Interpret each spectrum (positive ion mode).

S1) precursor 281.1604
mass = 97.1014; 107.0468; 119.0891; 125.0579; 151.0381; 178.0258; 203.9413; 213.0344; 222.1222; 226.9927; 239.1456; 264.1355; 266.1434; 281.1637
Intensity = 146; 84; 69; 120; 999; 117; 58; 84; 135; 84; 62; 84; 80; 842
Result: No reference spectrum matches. Formula candidates: C13H21N4O3+ (37% of fragment height). Top candidate: [M+H]+ of C13H20N4O3. If C13H21N4O3+: assigned ions: 151.0381 C8H7O3+, 97.1014 C7H13+. RT 1.3 min.

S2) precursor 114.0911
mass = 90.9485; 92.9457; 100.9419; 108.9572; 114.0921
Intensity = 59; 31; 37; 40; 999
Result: Tentative composition C6H12NO+. RT 1.3 min.

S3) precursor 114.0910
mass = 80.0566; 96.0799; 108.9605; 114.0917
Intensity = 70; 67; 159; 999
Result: Tentative composition C6H12NO+. This scan alone may not settle the call. RT 1.2 min.

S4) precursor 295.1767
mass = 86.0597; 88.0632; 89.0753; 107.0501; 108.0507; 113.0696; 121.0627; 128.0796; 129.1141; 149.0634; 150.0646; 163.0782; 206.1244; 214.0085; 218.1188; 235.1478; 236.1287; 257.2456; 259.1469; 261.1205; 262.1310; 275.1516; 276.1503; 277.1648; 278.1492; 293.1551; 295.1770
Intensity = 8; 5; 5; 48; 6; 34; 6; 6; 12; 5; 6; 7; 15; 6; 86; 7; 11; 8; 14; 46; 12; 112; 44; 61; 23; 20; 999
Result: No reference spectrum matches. No formula scored well. Mass differences fit NH3 to 278.1492. Small ions: 86.0597 C4H8NO+. RT 0.8 min.

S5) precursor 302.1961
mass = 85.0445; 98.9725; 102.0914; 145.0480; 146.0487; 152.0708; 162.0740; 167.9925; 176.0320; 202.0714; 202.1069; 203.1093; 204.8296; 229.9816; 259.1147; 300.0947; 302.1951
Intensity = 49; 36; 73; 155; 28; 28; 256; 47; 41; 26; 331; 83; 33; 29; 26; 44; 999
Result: Tentative composition C15H28NO5+. This scan alone may not settle the call. RT 0.6 min.

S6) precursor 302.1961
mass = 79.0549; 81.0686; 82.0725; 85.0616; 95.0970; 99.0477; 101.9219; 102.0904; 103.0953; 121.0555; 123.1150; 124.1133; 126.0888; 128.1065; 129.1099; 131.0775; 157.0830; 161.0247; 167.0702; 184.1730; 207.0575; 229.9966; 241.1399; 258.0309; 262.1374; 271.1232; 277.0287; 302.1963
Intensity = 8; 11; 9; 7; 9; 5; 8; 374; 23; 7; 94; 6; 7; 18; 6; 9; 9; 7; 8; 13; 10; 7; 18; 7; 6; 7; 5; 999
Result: Tentative composition C15H28NO5+. This scan alone may not settle the call. Confidence 0.81. RT 0.8 min.
Assigned peaks: 102.0904: C5H12NO+; 128.1065: C7H14NO+; 302.1963: C15H28NO5+ precursor
Structure candidates for C15H27NO5 [M+H]+, most likely first: CC1(C)CC(OC(=O)CCC(=O)O)CC(C)(C)N1CCO: 15%; CCON1C(C)(C)CC(OC(=O)CCC(=O)O)CC1(C)C: 4%; other: 81%

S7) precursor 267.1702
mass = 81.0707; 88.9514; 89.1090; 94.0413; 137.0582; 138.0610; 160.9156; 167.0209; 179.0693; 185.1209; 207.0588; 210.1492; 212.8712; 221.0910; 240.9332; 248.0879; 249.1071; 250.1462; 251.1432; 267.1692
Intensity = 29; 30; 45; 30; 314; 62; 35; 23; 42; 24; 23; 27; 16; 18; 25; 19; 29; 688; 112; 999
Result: Tentative composition C14H23N2O3+. This scan alone may not settle the call. RT 1.0 min.

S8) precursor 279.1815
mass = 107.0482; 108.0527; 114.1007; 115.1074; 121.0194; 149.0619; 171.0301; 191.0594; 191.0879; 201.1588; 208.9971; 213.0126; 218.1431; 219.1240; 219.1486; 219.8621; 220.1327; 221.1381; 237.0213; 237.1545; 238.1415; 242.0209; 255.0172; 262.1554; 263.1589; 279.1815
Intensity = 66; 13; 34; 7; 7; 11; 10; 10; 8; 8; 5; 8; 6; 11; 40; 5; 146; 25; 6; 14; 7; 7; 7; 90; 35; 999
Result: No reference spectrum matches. Formula candidates: C14H23N4O2+ (46% of fragment height). Top candidate: [M+H]+ of C14H22N4O2. If C14H23N4O2+: fragments: 262.1554 C14H20N3O2+, 220.1327 C13H18NO2+, 219.1486 C13H19N2O+, 219.1240 C11H15N4O+, 201.1588 C10H21N2O2+, 107.0482 C7H7O+. Mass differences fit NH3 to 262.1554. RT 1.2 min.

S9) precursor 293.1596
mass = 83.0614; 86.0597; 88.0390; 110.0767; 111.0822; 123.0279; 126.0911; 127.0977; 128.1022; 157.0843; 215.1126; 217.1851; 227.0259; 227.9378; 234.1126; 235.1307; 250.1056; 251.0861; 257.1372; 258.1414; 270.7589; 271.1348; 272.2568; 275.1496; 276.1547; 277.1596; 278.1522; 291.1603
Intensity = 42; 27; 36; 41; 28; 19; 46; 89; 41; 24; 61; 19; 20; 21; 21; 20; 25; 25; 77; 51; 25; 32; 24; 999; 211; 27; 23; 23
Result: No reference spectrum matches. Formula candidates: C13H25O7+ (23% of fragment height); C14H21N4O3+ (44% of fragment height). Mass differences fit H2O to 275.1496. Small ions: 127.0977 C5H11N4+. RT 0.7 min.

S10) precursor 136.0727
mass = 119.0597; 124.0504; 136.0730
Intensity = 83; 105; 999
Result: Tentative composition C6H11NNaO+. This ion alone may not settle the call. RT 1.0 min.

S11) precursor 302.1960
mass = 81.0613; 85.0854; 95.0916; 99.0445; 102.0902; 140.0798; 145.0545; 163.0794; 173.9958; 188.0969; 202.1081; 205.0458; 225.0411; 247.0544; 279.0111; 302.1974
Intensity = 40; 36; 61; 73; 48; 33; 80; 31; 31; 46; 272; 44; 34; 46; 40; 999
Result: Tentative composition C15H28NO5+. This scan alone may not settle the call. RT 0.6 min.

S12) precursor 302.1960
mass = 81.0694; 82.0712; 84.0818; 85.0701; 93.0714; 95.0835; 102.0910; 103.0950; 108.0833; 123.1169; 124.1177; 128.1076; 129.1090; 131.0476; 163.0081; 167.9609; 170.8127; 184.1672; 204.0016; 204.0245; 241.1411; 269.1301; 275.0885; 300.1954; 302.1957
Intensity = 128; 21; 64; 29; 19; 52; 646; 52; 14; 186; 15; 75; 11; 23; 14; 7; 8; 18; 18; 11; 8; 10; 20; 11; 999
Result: Tentative composition C15H28NO5+. This scan alone may not settle the call. Confidence 0.79. RT 0.8 min.
Assigned peaks: 81.0694: C6H9+; 102.0910: C5H12NO+; 123.1169: C9H15+; 128.1076: C7H14NO+; 302.1957: C15H28NO5+ precursor

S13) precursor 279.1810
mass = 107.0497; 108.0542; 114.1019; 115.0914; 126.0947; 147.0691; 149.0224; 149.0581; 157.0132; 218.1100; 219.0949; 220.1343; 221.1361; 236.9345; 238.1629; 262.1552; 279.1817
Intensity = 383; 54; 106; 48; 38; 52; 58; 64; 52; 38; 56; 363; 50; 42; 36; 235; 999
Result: Ion C14H23N4O2+, likely [M+H]+ of C14H22N4O2; structure open. This scan alone may not settle the call. Confidence 0.87. RT 1.2 min.
Assigned peaks: 107.0497: C7H7O+; 114.1019: C5H12N3+; 149.0581: C7H7N3O+•; 262.1552: C14H20N3O2+ loss of NH3; 279.1817: C14H23N4O2+ precursor
Structure candidates for C14H22N4O2 [M+H]+, most likely first: N=C(N)NCCCCNC(=O)CCc1ccc(O)cc1 (in silico): 16%; other: 84%

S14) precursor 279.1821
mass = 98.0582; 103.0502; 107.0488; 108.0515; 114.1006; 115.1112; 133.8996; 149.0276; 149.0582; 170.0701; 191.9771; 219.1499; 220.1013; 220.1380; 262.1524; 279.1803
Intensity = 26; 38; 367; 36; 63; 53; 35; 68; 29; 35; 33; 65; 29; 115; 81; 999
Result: Ion C14H23N4O2+, likely [M+H]+ of C14H22N4O2; structure open. This scan alone may not settle the call. Confidence 0.86. RT 1.1 min.
Assigned peaks: 103.0502: C3H7N2O2+; 107.0488: C7H7O+; 115.1112: C7H15O+; 219.1499: C13H19N2O+ loss of CH4N2O; 279.1803: C14H23N4O2+ precursor
Structure candidates for C14H22N4O2 [M+H]+, most likely first: N=C(N)NCCCCNC(=O)CCc1ccc(O)cc1 (in silico): 16%; other: 84%

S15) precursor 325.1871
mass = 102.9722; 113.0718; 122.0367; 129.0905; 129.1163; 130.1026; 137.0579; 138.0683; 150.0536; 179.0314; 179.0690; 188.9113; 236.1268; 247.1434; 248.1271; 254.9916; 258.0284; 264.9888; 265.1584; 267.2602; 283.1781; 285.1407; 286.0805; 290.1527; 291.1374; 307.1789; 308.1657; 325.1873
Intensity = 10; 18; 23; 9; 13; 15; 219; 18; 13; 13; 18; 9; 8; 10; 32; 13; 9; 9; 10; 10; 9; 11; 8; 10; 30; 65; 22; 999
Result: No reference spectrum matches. Formula candidates: C15H25N4O4+ (39% of fragment height). RT 1.1 min.

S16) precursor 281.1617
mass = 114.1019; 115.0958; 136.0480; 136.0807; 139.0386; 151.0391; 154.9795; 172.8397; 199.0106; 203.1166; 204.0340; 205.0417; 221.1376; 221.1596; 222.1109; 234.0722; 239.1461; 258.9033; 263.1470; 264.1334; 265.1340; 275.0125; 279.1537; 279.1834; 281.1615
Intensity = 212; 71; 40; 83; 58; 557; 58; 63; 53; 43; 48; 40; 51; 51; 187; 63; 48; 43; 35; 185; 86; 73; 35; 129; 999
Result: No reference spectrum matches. Formula candidates: C13H21N4O3+ (30% of fragment height). RT 1.3 min.

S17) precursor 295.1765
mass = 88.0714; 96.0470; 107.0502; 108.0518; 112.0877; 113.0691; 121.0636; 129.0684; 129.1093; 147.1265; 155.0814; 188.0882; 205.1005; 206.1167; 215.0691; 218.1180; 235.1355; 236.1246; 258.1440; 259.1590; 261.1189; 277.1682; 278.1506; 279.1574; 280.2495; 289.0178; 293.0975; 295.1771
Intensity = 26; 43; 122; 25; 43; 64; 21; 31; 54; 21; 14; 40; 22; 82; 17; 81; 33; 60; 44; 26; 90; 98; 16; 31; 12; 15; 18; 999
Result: Tentative composition C14H23N4O3+. This scan alone may not settle the call. RT 0.8 min.

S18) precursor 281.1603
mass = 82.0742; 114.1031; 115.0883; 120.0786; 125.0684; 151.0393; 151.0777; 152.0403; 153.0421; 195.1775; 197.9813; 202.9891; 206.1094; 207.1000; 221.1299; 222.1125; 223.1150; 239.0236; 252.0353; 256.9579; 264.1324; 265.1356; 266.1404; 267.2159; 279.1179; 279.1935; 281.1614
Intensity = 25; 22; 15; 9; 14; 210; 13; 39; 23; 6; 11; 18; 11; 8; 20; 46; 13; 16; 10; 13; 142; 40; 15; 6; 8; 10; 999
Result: Tentative composition C13H21N4O3+. Confidence 0.55. RT 1.3 min.
Assigned peaks: 114.1031: C5H12N3+; 151.0393: C8H7O3+; 222.1125: C12H16NO3+ loss of CH5N3; 281.1614: C13H21N4O3+ precursor

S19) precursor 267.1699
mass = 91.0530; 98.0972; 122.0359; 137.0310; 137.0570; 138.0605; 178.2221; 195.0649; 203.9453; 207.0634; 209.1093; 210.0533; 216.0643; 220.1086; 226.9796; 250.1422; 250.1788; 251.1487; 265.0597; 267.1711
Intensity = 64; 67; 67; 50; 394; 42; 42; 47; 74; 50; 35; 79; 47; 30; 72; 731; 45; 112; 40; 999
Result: Tentative composition C14H23N2O3+. This scan alone may not settle the call. RT 1.0 min.
